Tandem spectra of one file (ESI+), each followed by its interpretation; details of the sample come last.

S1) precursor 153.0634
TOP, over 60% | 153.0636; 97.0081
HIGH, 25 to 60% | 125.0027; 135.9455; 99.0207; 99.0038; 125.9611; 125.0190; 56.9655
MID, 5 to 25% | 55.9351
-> Formula: undetermined. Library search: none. Eluted at 2.1 min.

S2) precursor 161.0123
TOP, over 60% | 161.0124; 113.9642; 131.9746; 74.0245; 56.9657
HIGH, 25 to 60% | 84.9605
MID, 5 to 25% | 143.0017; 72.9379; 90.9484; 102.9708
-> Neutral losses: H2O to 143.0017. By mass alone: 74.0245 C2H4NO2+. Formula: undetermined. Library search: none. Eluted at 2.1 min.

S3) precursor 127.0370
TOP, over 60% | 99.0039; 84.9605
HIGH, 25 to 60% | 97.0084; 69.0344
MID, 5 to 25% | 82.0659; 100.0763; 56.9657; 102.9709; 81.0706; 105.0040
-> Ion formula probably C4H8NaO3+. Another ion of the same compound would help confirm this. Some main peaks are unassigned, so the spectrum may be mixed. Eluted at 2.1 min.

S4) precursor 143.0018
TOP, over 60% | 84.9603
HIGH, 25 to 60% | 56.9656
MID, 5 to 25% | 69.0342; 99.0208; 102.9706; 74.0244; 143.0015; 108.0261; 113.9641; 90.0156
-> Reads as inorganic or metal-containing ion. Eluted at 2.1 min.

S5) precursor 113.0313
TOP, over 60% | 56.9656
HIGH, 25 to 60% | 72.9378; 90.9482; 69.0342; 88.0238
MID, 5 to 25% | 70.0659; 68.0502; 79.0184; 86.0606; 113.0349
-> By mass alone: 68.0502 C4H6N+. Formula: undetermined. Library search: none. Eluted at 2.1 min.

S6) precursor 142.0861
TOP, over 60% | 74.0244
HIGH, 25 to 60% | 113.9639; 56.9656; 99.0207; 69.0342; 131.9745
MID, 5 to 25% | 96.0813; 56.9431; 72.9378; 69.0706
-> Neutral losses: CH2O2 to 96.0813, C5H8 to 74.0244. C7H12NO2+; most likely C7H11NO2 as [M+H]+. No structure assigned. Some main peaks are unassigned, so the spectrum may be mixed. Eluted at 2.1 min.

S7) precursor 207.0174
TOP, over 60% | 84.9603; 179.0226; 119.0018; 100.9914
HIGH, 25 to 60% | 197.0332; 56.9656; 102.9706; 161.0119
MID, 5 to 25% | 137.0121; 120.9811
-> Reads as calcium adduct ion (CaC5H11O6+). Eluted at 2.1 min.

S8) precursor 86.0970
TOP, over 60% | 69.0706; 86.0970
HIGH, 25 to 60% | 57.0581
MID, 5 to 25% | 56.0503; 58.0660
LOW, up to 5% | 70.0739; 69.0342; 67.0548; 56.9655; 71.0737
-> Neutral losses: NH3 to 69.0706, C2H4 to 58.0660. C5H12N+; most likely C5H11N as [M+H]+. No structure assigned. Eluted at 2.1 min.

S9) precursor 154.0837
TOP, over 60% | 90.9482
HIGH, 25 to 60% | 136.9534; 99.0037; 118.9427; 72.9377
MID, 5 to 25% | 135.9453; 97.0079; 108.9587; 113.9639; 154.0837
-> Ion formula probably C6H13NNaO2+. Some main peaks are unassigned, so the spectrum may be mixed. Eluted at 2.2 min.

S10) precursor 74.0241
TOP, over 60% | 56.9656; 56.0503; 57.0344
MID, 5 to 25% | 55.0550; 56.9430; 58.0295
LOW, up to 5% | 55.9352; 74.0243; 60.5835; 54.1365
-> Ion formula probably C2H4NO2+. May be an in-source fragment. Eluted at 2.2 min.

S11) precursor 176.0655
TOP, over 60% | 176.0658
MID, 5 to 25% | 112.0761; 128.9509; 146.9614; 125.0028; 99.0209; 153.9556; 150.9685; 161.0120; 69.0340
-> Formula: undetermined. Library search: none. Eluted at 2.2 min.

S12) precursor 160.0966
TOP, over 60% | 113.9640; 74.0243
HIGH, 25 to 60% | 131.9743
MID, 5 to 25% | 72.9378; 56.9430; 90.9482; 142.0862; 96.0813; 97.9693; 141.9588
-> Neutral losses: H2O to 142.0862. C7H14NO3+; most likely C7H13NO3 as [M+H]+. No structure assigned. Some main peaks are unassigned, so the spectrum may be mixed. Eluted at 2.2 min.

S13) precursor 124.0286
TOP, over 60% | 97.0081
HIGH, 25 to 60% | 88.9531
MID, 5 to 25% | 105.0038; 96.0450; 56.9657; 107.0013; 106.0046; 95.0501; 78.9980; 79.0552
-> Formula: undetermined. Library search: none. Eluted at 2.2 min.

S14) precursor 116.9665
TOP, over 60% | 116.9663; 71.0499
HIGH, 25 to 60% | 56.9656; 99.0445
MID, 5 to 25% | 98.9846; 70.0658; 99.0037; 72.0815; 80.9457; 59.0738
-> Neutral losses: 2 H2O to 80.9457. Formula: undetermined. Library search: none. Eluted at 2.2 min.

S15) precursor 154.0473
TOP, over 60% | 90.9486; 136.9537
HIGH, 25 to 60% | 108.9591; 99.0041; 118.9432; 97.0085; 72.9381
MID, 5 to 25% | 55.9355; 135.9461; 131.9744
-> Formula: undetermined. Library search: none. Eluted at 2.2 min.

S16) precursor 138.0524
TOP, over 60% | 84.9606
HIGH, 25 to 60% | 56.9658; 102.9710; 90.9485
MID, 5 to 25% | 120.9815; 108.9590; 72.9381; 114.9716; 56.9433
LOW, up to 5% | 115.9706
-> Ion formula probably C5H9NNaO2+. Another ion of the same compound would help confirm this. Some main peaks are unassigned, so the spectrum may be mixed. Eluted at 2.2 min.

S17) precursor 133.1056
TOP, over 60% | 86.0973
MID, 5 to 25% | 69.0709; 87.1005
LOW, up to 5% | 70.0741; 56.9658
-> [M+H]+ of C6H13NO2; a weak lead is Isoleucine, CCC(C)C(N)C(=O)O or something close to it. The selected precursor is its M+1 isotope peak. Eluted at 2.2 min.

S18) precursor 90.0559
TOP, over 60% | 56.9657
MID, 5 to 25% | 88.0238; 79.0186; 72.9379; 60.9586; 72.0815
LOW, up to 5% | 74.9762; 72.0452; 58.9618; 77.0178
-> Ion formula probably C3H8NO2+. Some main peaks are unassigned, so the spectrum may be mixed. Eluted at 2.2 min.

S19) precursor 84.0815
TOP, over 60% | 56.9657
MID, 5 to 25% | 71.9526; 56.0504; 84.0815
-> Ion formula probably C5H10N+. A better scan would help confirm this. Some main peaks are unassigned, so the spectrum may be mixed. Eluted at 2.3 min.

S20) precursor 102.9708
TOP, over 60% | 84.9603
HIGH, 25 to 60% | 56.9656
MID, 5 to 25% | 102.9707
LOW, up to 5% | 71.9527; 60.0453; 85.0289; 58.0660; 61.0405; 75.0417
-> Reads as inorganic or metal-containing ion. Eluted at 2.3 min.

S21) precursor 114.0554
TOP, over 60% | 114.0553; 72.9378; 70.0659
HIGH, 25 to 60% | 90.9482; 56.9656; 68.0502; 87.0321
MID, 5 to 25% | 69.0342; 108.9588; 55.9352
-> Neutral losses: CO2 to 70.0659, CH3NO to 69.0342, CH2O2 to 68.0502. Ion formula probably C5H8NO2+. Eluted at 2.3 min.

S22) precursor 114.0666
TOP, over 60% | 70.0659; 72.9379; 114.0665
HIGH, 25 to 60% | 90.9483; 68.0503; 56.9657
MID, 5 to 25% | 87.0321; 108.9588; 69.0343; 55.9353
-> Ion formula probably C4H8N3O+. This spectrum alone may not be enough to confirm it. Eluted at 2.3 min.

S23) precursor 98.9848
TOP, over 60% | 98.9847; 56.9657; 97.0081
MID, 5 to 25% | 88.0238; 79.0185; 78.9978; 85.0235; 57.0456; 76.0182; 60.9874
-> Formula: undetermined. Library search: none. Eluted at 2.3 min.

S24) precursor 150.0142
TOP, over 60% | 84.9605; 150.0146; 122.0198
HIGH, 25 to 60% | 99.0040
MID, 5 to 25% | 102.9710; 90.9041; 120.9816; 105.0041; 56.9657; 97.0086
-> Reads as inorganic or metal-containing ion. Eluted at 2.3 min.

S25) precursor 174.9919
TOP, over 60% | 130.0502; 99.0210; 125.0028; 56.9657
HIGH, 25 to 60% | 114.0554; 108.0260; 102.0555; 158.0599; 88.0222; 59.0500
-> Formula: undetermined. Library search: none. Eluted at 2.3 min.

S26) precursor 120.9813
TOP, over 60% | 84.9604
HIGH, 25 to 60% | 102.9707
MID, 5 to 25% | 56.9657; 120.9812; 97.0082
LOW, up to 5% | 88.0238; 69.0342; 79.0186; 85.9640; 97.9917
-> Reads as inorganic or metal-containing ion. Eluted at 2.3 min.

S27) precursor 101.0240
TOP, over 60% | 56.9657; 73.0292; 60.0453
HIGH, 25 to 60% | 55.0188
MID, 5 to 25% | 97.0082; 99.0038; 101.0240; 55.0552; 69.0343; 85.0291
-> Neutral losses: CO to 73.0292, CH2O2 to 55.0188. The ion is C4H5O3+. Some main peaks are unassigned, so the spectrum may be mixed. Eluted at 2.3 min.

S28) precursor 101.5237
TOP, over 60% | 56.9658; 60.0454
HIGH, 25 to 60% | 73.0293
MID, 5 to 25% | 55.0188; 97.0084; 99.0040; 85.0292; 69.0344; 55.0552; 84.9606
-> Formula: undetermined. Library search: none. Eluted at 2.3 min.

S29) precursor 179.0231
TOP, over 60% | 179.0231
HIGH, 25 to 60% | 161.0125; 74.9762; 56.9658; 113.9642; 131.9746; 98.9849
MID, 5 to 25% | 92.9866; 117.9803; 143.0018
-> Neutral losses: H2O to 161.0125, 2 H2O to 143.0018. Formula: undetermined. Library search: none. Eluted at 2.3 min.

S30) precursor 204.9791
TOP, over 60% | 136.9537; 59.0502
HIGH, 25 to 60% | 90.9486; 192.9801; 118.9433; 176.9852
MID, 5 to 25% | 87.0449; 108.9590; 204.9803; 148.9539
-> Reads as inorganic or metal-containing ion. Eluted at 2.3 min.

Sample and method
Organism or sample type: Equus caballus
Sample metadata: method: dd-MS2 acquisition; health: equine metabolic syndrome (EMS treated group); material: blood plasma
Data set: Metabolomics Workbench ST000244 - GNPS - Metabolomic Diagnosis in Horse
Tags: Metabolomics Workbench, ST000244, comparison
MassIVE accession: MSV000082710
